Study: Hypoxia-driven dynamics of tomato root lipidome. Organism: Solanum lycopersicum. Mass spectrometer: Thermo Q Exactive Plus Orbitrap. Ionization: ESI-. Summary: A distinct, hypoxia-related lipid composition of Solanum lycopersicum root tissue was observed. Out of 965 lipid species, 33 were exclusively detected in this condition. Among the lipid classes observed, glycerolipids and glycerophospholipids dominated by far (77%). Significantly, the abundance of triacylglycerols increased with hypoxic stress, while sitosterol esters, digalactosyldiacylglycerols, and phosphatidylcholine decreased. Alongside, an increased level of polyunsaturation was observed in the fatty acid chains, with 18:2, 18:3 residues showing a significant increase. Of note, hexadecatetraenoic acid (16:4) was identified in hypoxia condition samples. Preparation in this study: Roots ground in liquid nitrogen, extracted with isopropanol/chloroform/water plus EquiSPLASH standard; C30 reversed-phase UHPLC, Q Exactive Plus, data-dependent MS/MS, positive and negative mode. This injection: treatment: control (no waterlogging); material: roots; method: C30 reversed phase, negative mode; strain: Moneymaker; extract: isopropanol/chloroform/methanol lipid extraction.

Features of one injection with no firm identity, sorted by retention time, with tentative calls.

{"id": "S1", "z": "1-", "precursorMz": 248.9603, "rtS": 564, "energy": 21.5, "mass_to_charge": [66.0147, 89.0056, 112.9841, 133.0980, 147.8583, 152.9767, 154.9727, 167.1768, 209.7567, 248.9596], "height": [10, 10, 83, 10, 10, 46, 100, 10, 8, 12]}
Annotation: Reads as inorganic or metal-containing ion. Estimated probability 0.80.

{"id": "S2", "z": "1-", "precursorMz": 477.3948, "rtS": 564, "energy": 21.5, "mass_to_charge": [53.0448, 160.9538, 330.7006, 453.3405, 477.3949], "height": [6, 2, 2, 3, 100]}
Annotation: Ion formula probably C30H53O4-.

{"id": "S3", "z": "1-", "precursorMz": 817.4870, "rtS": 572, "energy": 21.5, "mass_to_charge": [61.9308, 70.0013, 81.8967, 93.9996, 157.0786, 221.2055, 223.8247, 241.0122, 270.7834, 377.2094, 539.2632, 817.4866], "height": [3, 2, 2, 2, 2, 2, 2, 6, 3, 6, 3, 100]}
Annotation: C42H74O13P-; most likely C42H75O13P as [M-H]-. No structure assigned. Class: Glycerophospholipids. Estimated probability 0.77.
Annotated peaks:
- 817.4866 = C42H74O13P- (precursor)
- 539.2632 = C24H44O11P-
- 377.2094 = C18H34O6P-
- 241.0122 = C6H10O8P-

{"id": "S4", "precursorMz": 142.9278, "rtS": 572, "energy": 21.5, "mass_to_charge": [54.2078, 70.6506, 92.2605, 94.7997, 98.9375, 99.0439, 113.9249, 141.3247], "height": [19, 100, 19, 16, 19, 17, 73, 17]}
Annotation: Reads as inorganic or metal-containing ion. Estimated probability 0.80.

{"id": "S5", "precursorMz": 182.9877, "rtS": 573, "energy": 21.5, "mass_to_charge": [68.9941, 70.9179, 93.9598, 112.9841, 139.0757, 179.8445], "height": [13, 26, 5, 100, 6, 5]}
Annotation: Reads as inorganic or metal-containing ion. A better scan would help confirm this. Estimated probability 0.78.

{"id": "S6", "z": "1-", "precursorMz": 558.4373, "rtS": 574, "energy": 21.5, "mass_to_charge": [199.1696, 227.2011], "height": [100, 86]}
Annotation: Ion formula probably C31H60NO7-. A better scan would help confirm this. Estimated probability 0.69.
Annotated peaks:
- 227.2011 = C14H27O2-
- 199.1696 = C12H23O2-

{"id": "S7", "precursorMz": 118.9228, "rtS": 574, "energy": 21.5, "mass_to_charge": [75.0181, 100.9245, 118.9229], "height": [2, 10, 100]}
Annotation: Reads as inorganic or metal-containing ion. A better scan would help confirm this. Estimated probability 0.78. The spectrum may be mixed.

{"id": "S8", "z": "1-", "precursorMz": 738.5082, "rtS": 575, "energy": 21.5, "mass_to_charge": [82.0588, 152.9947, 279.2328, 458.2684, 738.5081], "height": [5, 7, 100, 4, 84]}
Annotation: C41H73NO8P-; most likely C41H74NO8P as [M-H]-. No structure assigned. Class: Glycerophospholipids. Estimated probability 1.00.
Annotated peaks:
- 738.5081 = C41H73NO8P- (precursor)
- 458.2684 = C23H41NO6P-
- 279.2328 = C18H31O2-
- 152.9947 = C3H6O5P-
Structure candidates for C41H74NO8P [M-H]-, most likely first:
- LNAPE 18:2/N-18:2, CCCCCC=CCC=CCCCCCCCC(=O)NCCOP(=O)(O)OCC(O)COC(=O)CCCCCCCC=CCC=CCCCCC 30%
- other 70%

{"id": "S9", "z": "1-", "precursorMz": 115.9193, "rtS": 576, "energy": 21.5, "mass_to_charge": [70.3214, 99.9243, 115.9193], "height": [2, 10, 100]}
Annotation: Reads as inorganic or metal-containing ion. A better scan would help confirm this. Estimated probability 0.78.

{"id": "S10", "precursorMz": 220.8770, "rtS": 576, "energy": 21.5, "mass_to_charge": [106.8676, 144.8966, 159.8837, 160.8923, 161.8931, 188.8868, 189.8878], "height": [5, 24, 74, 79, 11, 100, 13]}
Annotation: Reads as inorganic or metal-containing ion. Estimated probability 0.80.

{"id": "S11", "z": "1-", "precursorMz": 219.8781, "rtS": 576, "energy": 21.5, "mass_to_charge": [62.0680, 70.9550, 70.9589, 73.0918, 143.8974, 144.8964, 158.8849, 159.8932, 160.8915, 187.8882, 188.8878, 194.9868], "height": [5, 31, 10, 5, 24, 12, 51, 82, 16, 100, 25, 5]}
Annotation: Reads as inorganic or metal-containing ion. Estimated probability 0.80.

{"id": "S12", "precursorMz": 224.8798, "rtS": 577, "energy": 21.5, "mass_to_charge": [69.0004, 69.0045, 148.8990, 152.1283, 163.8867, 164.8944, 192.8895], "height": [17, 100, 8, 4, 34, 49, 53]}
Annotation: Reads as inorganic or metal-containing ion. Estimated probability 0.80.

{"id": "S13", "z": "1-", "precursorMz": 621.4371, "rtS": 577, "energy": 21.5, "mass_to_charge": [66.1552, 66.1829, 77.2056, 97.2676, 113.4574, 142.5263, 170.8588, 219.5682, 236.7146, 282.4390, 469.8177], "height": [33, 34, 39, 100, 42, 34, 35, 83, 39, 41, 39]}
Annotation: Composition C36H61O8-; not identified further. A better scan would help confirm this. Much of the strong signal is not assigned to this ion.

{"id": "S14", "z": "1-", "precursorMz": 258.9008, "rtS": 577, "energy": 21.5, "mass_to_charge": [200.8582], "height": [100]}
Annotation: Reads as inorganic or metal-containing ion. Estimated probability 0.65.

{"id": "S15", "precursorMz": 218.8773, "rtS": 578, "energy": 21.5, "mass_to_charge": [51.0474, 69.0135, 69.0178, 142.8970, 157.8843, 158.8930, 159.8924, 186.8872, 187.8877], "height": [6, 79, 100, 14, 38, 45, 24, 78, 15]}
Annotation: Reads as inorganic or metal-containing ion. Estimated probability 0.80.

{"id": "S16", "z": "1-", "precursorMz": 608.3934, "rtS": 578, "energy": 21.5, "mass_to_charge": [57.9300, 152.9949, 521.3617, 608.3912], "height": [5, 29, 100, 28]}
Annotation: Likely the lipid PS O-24:0 (C30H60NO9P, [M-H]-). Estimated probability 0.85.
Annotated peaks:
- 608.3912 = C30H59NO9P- (precursor)
- 521.3617 = C27H54O7P- (C3H5NO2 lost)
- 152.9949 = C3H6O5P-

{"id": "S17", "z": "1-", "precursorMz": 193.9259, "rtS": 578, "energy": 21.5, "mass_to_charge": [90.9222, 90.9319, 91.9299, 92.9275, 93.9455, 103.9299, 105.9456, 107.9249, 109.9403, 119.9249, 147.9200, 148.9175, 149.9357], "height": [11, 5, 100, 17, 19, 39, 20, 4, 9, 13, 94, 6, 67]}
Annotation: Reads as inorganic or metal-containing ion. Estimated probability 0.80.

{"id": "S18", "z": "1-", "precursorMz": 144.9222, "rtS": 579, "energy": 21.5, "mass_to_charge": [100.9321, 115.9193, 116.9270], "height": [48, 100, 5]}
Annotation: Reads as inorganic or metal-containing ion. Estimated probability 0.80.

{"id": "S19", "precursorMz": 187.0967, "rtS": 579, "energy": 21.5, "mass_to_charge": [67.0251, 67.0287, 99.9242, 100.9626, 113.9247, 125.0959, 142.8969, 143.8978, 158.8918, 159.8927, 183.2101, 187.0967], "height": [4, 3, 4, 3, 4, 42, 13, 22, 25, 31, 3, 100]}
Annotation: Reads as inorganic or metal-containing ion. A better scan would help confirm this. Estimated probability 0.78.
